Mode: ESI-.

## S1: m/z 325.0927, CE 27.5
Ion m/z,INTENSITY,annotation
59.0138,96,C2H3O2-
71.0138,64,C3H3O2-
85.0295,29,
89.0245,35,
101.0245,48,C4H5O3-
113.0247,23,
117.0348,188,C8H5O-
119.0504,57,C8H7O-
145.0297,999,C9H5O2-
146.0330,53,
163.0402,98,C9H7O3-
163.0607,26,
187.0403,37,
265.0710,23,
Annotation: [M-H]- of C15H18O8; a weak lead is O=C(C=Cc1ccc(O)cc1)OC1C(O)OC(CO)C(O)C1O or something close to it.
Candidates for C15H18O8 [M-H]-, with the chance of each: 22% O=C(C=Cc1ccc(O)cc1)OC1C(O)OC(CO)C(O)C1O | 3% O=C(C=Cc1ccc(O)cc1)OC1C(CO)OC(O)C(O)C1O | 75% other

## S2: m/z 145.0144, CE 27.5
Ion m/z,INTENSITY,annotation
55.0186,43,C3H3O-
57.0344,206,C3H5O-
58.0005,38,
59.0137,152,C2H3O2-
71.0138,323,C3H3O2-
72.9931,74,C2HO3-
73.0295,180,C3H5O2-
83.0138,130,C4H3O2-
87.0089,128,C3H3O3-
99.0084,64,C4H3O3-
101.0246,870,C4H5O3-
102.0561,999,
115.0039,259,C4H3O4-
127.0039,138,C5H3O4-
128.0353,470,
145.0146,228,C5H5O5- precursor
Annotation: The ion is C5H5O5-.

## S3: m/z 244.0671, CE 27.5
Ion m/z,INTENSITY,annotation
61.9883,999,
71.0140,27,
78.9591,122,
96.9697,78,
112.9881,34,
152.9960,64,
171.0069,20,
172.9945,42,C2H5O9-
Annotation: Best ion formula, uncertain: C6H14NO9-.

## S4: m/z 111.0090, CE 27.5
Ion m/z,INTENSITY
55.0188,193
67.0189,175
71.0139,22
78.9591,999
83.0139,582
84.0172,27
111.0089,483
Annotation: C5H3O3-; most likely C5H4O3 as [M-H]-. No structure assigned.

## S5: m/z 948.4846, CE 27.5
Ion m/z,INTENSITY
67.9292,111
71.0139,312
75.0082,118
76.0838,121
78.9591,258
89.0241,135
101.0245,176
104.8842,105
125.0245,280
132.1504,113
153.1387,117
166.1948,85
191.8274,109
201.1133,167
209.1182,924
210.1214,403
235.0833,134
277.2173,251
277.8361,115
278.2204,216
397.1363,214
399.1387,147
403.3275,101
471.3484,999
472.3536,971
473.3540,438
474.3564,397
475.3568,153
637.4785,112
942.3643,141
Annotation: By mass alone: 132.1504 C6H18N3-, 125.0245 C6H5O3-, 101.0245 C4H5O3-, 89.0241 C3H5O3-, 75.0082 C2H3O3-, 71.0139 C3H3O2-. No confident formula. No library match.

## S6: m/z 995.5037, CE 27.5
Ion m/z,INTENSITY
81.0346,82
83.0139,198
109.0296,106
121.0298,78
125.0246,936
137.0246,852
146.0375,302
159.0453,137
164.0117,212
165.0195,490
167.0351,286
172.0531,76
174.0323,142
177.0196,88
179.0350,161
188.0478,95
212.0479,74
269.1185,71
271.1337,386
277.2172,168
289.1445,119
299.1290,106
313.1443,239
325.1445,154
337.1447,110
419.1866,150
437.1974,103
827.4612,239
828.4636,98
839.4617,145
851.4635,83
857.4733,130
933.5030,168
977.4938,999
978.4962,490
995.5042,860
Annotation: Losses from the precursor: H2O to 977.4938. By mass alone: 125.0246 C6H5O3-, 109.0296 C6H5O2-, 83.0139 C4H3O2-, 81.0346 C5H5O-. No confident formula. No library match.

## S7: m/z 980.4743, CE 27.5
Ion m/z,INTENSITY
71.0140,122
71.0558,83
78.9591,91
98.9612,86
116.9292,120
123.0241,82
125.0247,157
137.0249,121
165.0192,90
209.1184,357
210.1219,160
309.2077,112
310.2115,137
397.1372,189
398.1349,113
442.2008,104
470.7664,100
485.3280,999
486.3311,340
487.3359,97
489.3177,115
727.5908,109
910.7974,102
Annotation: By mass alone: 125.0247 C6H5O3-, 71.0140 C3H3O2-. No confident formula. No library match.

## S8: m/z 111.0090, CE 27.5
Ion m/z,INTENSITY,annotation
55.0188,266,C3H3O-
67.0189,148,C4H3O-
71.0138,40,
78.9591,999,
83.0139,923,C4H3O2-
84.0172,31,
111.0089,527,C5H3O3- precursor
Annotation: C5H3O3-; most likely C5H4O3 as [M-H]-. No structure assigned.
Candidates for C5H4O3 [M-H]-, with the chance of each: 30% 3-hydroxy-2H-pyran-2-one, O=c1occcc1O | 11% 5-hydroxyfuran-2-carbaldehyde, O=Cc1ccc(O)o1 | 6% 3-hydroxyfuran-2-carbaldehyde, O=Cc1occc1O | 5% 5-hydroxypyran-2-one, O=c1ccc(O)co1 | 3% 5-hydroxycyclopent-3-ene-1,2-dione, O=C1C=CC(O)C1=O (in silico) | 45% other

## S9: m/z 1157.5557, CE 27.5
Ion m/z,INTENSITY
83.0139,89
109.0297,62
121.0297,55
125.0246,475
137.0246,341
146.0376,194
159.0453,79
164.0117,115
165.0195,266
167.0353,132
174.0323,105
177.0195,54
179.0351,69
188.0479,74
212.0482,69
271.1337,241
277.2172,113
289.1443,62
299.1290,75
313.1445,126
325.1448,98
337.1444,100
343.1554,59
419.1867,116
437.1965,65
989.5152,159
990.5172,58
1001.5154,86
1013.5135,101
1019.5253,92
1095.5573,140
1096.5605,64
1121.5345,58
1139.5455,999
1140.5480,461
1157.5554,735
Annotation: Losses from the precursor: H2O to 1139.5455. By mass alone: 125.0246 C6H5O3-, 109.0297 C6H5O2-, 83.0139 C4H3O2-. No confident formula. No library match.

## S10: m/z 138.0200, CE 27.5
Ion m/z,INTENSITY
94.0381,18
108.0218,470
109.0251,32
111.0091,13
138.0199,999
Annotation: C6H4NO3-; most likely C6H5NO3 as [M-H]-. No structure assigned.

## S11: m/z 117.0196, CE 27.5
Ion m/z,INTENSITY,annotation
73.0295,999,C3H5O2-
74.0328,28,
99.0089,91,C4H3O3-
99.9260,22,
117.0195,185,C4H5O4- precursor
Annotation: Likely Succinic acid, O=C(O)CCC(=O)O (C4H6O4, [M-H]-).
Candidates for C4H6O4 [M-H]-, with the chance of each: 73% Succinic acid, O=C(O)CCC(=O)O | 27% other

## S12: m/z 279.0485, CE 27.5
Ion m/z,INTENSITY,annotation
59.0138,44,C2H3O2-
71.0137,21,
78.9591,345,O3P-
96.9697,999,H2O4P-
117.0558,57,C5H9O3-
Annotation: Best ion formula, uncertain: C6H16O10P-.

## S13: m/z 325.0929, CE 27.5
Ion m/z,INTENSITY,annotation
59.0138,52,C2H3O2-
71.0139,33,
89.0245,22,
117.0348,178,C8H5O-
119.0504,58,C8H7O-
145.0297,999,C9H5O2-
146.0331,45,
163.0402,97,C9H7O3-
187.0400,37,
265.0716,20,
325.0930,71,C15H17O8- precursor
Annotation: [M-H]- of C15H18O8; a weak lead is O=C(C=Cc1ccc(O)cc1)OC1C(O)OC(CO)C(O)C1O or something close to it.
Candidates for C15H18O8 [M-H]-, with the chance of each: 22% O=C(C=Cc1ccc(O)cc1)OC1C(O)OC(CO)C(O)C1O | 3% O=C(C=Cc1ccc(O)cc1)OC1C(CO)OC(O)C(O)C1O | 75% other

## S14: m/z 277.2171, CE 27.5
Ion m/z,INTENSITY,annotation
59.0137,15,C2H3O2-
71.0140,5,C3H3O2-
233.2272,6,C17H29-
259.2075,6,C18H27O-
277.2171,999,C18H29O2- precursor
Annotation: C18H29O2-; most likely C18H30O2 as [M-H]-. No structure assigned.

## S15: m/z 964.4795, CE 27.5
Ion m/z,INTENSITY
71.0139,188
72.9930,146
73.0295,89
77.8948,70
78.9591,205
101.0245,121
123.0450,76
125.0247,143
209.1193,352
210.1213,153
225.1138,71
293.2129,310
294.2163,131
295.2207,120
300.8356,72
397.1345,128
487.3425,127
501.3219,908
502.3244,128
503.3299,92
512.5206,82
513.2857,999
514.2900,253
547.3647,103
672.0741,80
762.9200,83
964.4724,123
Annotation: By mass alone: 125.0247 C6H5O3-, 123.0450 C7H7O2-, 101.0245 C4H5O3-, 73.0295 C3H5O2-, 72.9930 C2HO3-, 71.0139 C3H3O2-. No confident formula. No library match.

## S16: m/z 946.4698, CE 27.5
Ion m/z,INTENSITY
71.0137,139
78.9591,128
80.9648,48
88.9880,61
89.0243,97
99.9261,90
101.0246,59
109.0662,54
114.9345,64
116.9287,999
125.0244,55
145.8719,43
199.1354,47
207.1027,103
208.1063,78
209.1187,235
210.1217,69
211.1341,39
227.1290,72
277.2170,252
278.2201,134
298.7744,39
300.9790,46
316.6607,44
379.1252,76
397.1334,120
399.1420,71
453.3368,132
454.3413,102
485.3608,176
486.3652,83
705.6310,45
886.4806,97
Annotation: By mass alone: 125.0244 C6H5O3-, 109.0662 C7H9O-, 101.0246 C4H5O3-, 89.0243 C3H5O3-, 71.0137 C3H3O2-. No confident formula. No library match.
